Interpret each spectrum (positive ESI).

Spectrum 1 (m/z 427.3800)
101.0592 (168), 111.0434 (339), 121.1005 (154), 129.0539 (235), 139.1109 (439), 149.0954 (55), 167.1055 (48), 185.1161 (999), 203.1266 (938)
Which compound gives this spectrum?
By mass alone: 149.0954 C10H13O+, 139.1109 C9H15O+, 129.0539 C6H9O3+, 121.1005 C9H13+, 111.0434 C6H7O2+, 101.0592 C5H9O2+. RT = 1965 s

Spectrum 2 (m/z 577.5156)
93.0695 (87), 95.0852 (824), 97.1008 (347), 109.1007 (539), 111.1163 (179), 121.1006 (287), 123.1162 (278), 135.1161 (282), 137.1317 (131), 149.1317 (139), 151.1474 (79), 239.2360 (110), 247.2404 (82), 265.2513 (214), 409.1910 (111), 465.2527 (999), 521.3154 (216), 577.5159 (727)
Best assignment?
Ion formula C37H69O4+; adduct and structure open. Likely class: Glycerolipids. RT = 1998 s.
Peak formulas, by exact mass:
  93.0695: C7H9+
  95.0852: C7H11+
  97.1008: C7H13+
  109.1007: C8H13+
  111.1163: C8H15+
  121.1006: C9H13+
  123.1162: C9H15+
  135.1161: C10H15+
  137.1317: C10H17+
  149.1317: C11H17+
  151.1474: C11H19+
  239.2360: C16H31O+
  247.2404: C18H31+
  265.2513: C18H33O+
  577.5159: C37H69O4+ precursor

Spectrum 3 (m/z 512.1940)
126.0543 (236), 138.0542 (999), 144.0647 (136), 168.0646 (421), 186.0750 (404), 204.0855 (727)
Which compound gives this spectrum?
Tentatively globo-H, CC(=O)NC1C(O)OC(CO)C(O)C1OC1OC(CO)C(O)C(O)C1OC1OC(C)C(O)C(O)C1O or a related isomer (C20H35NO15, [M+H-H2O]+). Likely class: Organooxygen compounds. RT = 2012 s.
Peak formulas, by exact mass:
  126.0543: C6H8NO2+
  138.0542: C7H8NO2+
  144.0647: C6H10NO3+
  168.0646: C8H10NO3+
  186.0750: C8H12NO4+
  204.0855: C8H14NO5+
Possible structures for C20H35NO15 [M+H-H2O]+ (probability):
  globo-H, CC(=O)NC1C(O)OC(CO)C(O)C1OC1OC(CO)C(O)C(O)C1OC1OC(C)C(O)C(O)C1O (0.27)
  Glycan Le-X Trisaccharide, CC(=O)NC1C(O)OC(CO)C(OC2OC(CO)C(O)C(O)C2O)C1OC1OC(C)C(O)C(O)C1O (0.08)
  Glycan Le-A Trisaccharide, CC(=O)NC1C(O)OC(CO)C(OC2OC(C)C(O)C(O)C2O)C1OC1OC(CO)C(O)C(O)C1O (0.06)
  none of these (0.59)

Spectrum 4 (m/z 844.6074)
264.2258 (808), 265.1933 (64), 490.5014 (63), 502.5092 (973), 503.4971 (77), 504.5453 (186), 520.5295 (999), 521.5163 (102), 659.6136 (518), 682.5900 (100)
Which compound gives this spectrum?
Ion formula C46H86NO12+; adduct and structure open. This scan alone may not settle the call. RT = 2013 s

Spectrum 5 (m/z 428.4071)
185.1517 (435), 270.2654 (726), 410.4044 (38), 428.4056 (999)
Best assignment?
Ion formula C26H54NO3+; adduct and structure open. This scan alone may not settle the call. RT = 2029 s

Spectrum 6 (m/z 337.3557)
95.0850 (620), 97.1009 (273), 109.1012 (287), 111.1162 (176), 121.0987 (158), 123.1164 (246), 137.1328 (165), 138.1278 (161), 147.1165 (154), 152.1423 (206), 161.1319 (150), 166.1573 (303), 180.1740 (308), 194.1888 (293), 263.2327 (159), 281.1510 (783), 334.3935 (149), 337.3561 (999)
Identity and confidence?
Likely formula C22H44N2 ([M+H]+, ion C22H45N2+). RT = 2047 s.
Peak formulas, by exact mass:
  95.0850: C7H11+
  97.1009: C7H13+
  109.1012: C8H13+
  111.1162: C8H15+
  123.1164: C9H15+
  138.1278: C9H16N+
  147.1165: C11H15+
  152.1423: C10H18N+
  161.1319: C12H17+
  166.1573: C11H20N+
  180.1740: C12H22N+
  194.1888: C13H24N+
  337.3561: C22H45N2+ precursor
Possible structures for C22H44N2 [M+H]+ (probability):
  Atiprimod, CCCC1(CCC)CCC2(CCN(CCCN(CC)CC)C2)CC1 (0.39)
  none of these (0.61)

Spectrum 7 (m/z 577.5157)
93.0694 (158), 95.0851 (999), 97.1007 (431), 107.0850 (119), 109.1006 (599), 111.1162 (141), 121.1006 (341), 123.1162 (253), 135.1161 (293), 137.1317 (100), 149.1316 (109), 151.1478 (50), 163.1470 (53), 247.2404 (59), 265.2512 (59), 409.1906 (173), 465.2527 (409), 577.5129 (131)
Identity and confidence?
Likely formula C37H70O5 ([M+H-H2O]+, ion C37H69O4+). Likely class: Glycerolipids. RT = 2061 s.
Peak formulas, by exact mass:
  93.0694: C7H9+
  95.0851: C7H11+
  97.1007: C7H13+
  107.0850: C8H11+
  109.1006: C8H13+
  111.1162: C8H15+
  121.1006: C9H13+
  123.1162: C9H15+
  135.1161: C10H15+
  137.1317: C10H17+
  149.1316: C11H17+
  151.1478: C11H19+
  163.1470: C12H19+
  247.2404: C18H31+
  265.2512: C18H33O+
  577.5129: C37H69O4+ precursor

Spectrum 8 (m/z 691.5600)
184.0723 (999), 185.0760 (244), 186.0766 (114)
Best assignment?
Best ion formula, uncertain: C38H78N2O6P+. What was isolated is the M+2 isotope of that ion. RT = 2066 s

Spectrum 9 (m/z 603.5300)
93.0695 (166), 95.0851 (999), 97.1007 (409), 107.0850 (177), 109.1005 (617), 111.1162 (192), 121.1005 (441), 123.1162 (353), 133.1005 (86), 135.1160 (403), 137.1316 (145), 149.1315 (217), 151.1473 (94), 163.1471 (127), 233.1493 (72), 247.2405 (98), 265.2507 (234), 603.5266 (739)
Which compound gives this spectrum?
Tentative formulas, best first: C39H71O4+ (score 0.90, explains 97%). The first would be C39H70O4 as [M+H]+. If C39H71O4+: fragment formulas: 265.2507 C18H33O+, 247.2405 C18H31+, 163.1471 C12H19+, 151.1473 C11H19+, 149.1315 C11H17+, 137.1316 C10H17+, 135.1160 C10H15+, 133.1005 C10H13+, 123.1162 C9H15+, 121.1005 C9H13+, 111.1162 C8H15+, 109.1005 C8H13+, 107.0850 C8H11+, 97.1007 C7H13+, 95.0851 C7H11+, 93.0695 C7H9+. RT = 2091 s

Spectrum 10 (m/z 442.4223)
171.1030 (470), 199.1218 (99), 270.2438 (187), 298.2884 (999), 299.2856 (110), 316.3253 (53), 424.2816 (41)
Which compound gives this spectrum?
Ion formula C27H56NO3+; adduct and structure open. This scan alone may not settle the call. RT = 2099 s

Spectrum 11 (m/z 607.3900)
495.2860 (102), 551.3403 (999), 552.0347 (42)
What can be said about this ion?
Best ion formula, uncertain: C38H56O4P+. This scan alone may not settle the call. RT = 2111 s

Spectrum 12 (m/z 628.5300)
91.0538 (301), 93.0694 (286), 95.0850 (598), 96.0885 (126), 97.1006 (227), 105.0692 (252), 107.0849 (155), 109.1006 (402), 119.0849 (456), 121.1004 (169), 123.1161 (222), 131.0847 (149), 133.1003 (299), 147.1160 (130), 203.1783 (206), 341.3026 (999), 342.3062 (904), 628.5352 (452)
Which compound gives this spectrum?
By mass alone: 147.1160 C11H15+, 133.1003 C10H13+, 131.0847 C10H11+, 123.1161 C9H15+, 121.1004 C9H13+, 119.0849 C9H11+, 109.1006 C8H13+, 107.0849 C8H11+, 105.0692 C8H9+, 97.1006 C7H13+, 95.0850 C7H11+, 93.0694 C7H9+, 91.0538 C7H7+. Often a marker: 91.0538 (benzyl or tropylium); isomers are possible. RT = 2112 s

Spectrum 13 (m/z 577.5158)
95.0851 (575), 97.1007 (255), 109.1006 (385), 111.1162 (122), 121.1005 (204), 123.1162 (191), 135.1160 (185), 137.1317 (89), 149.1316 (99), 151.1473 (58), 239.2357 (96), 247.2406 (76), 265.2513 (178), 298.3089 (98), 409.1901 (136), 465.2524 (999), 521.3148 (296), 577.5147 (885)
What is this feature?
Best ion formula, uncertain: C37H69O4+. RT = 2127 s.
Peak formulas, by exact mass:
  95.0851: C7H11+
  97.1007: C7H13+
  109.1006: C8H13+
  111.1162: C8H15+
  121.1005: C9H13+
  123.1162: C9H15+
  135.1160: C10H15+
  137.1317: C10H17+
  149.1316: C11H17+
  151.1473: C11H19+
  239.2357: C16H31O+
  247.2406: C18H31+
  265.2513: C18H33O+
  577.5147: C37H69O4+ precursor

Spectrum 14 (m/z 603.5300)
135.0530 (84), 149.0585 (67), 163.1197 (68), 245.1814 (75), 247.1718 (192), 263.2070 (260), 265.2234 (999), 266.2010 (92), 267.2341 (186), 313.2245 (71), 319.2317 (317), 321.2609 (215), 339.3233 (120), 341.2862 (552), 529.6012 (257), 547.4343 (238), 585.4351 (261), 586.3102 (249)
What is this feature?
Best ion formula, uncertain: C39H71O4+. This scan alone may not settle the call. Some main peaks are unassigned, so the spectrum may be mixed. RT = 2157 s

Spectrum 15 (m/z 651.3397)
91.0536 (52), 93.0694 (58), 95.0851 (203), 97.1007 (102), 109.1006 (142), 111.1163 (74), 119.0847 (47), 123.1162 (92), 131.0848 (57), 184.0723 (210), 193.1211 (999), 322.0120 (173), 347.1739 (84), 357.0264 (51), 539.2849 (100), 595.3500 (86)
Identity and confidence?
By mass alone: 131.0848 C10H11+, 123.1162 C9H15+, 111.1163 C8H15+, 109.1006 C8H13+, 97.1007 C7H13+, 95.0851 C7H11+, 93.0694 C7H9+, 91.0536 C7H7+. Tentative formulas, best first: C30H56N2O9PS+ (score 0.28, explains 100%). RT = 2158 s

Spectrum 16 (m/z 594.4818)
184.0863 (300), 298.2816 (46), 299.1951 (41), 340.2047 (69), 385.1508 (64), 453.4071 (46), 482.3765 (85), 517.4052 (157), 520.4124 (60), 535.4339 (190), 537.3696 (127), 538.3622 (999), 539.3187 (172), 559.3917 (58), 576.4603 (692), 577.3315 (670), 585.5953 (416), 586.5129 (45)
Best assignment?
Ion formula C32H69NO6P+; adduct and structure open. This scan alone may not settle the call. Some main peaks are unassigned, so the spectrum may be mixed. RT = 2182 s

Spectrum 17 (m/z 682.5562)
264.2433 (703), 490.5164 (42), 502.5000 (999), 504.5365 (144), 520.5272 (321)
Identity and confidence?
Reads as inorganic or metal-containing ion. This scan alone may not settle the call. RT = 2322 s

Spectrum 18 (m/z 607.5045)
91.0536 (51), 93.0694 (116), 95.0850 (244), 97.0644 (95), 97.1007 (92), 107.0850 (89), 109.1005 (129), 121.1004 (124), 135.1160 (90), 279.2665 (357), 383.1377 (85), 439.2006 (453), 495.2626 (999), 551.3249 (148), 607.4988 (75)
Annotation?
By mass alone: 135.1160 C10H15+, 121.1004 C9H13+, 109.1005 C8H13+, 107.0850 C8H11+, 97.1007 C7H13+, 97.0644 C6H9O+, 95.0850 C7H11+, 93.0694 C7H9+, 91.0536 C7H7+. RT = 2489 s

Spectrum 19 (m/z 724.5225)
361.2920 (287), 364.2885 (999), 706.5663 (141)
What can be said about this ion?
Ion formula C41H75NO7P+; adduct and structure open. Likely class: Glycerophospholipids. This scan alone may not settle the call. RT = 2644 s

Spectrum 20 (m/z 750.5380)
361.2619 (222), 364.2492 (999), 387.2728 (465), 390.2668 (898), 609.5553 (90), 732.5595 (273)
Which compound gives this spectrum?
Best ion formula, uncertain: C43H77NO7P+. RT = 2664 s.
Peak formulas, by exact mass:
  609.5553: C42H73O2+

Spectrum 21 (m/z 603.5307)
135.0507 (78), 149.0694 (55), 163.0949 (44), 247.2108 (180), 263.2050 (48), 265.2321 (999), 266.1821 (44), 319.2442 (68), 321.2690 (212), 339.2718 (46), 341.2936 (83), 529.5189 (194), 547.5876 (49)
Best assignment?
Best ion formula, uncertain: C39H71O4+. RT = 2763 s

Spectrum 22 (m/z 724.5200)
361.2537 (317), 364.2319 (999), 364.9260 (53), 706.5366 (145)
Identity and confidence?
Ion formula C41H75NO7P+; adduct and structure open. This scan alone may not settle the call. RT = 2769 s

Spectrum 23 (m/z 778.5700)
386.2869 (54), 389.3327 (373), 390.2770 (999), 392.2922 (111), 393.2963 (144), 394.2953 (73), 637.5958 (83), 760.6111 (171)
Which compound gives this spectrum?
Ion formula C45H81NO7P+; adduct and structure open. Likely class: Glycerophospholipids. This scan alone may not settle the call. RT = 2842 s.
Peak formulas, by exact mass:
  390.2770: C27H36NO+
  392.2922: C27H38NO+
  393.2963: C24H41O4+

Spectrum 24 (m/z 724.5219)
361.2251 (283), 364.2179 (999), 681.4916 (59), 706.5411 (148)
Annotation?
Ion formula C41H75NO7P+; adduct and structure open. Likely class: Glycerophospholipids. This scan alone may not settle the call. RT = 3021 s

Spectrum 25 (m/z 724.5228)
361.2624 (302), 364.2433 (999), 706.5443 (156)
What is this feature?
Best ion formula, uncertain: C41H75NO7P+. This scan alone may not settle the call. RT = 3082 s

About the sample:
Sample origin: Homo sapiens
Acquired on: LTQ Orbitrap Velos
Preparation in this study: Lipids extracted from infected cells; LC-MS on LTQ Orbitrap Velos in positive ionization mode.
Dose: MOI 5
Strain: 2B4
Material: cells
Method: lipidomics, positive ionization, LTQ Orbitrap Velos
Time: 12 h post-infection
Treatment: icSARS-CoV infection
Title: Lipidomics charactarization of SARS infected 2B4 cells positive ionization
Keywords: proteomics
